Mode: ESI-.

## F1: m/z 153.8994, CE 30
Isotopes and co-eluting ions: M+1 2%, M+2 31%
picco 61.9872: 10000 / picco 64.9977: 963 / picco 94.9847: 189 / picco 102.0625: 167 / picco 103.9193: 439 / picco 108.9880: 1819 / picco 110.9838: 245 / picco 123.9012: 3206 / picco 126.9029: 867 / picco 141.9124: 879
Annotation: Likely inorganic or metal-containing ion. Retention time: 271 s.

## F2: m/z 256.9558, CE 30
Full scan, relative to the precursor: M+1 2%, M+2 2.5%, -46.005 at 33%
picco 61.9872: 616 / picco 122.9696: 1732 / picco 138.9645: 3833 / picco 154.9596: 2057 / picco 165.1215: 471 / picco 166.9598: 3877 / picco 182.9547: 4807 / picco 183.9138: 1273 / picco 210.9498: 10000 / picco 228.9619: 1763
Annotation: Likely inorganic or metal-containing ion. Retention time: 267 s.

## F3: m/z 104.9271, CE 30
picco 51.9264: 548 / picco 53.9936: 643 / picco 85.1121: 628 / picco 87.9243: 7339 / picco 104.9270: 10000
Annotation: Likely inorganic or metal-containing ion. Retention time: 272 s.

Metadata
Organism: Homo sapiens
Mass spectrometer: Thermo Q Exactive Orbitrap
Preparation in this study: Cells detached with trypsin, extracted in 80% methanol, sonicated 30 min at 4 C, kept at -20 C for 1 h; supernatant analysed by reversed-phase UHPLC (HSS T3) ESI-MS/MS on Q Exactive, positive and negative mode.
Strain: 5637 bladder cancer cell line
Time: 24 h
Method: negative mode, reversed phase
Material: cultured cells
Treatment: normoxia (control)
Dataset: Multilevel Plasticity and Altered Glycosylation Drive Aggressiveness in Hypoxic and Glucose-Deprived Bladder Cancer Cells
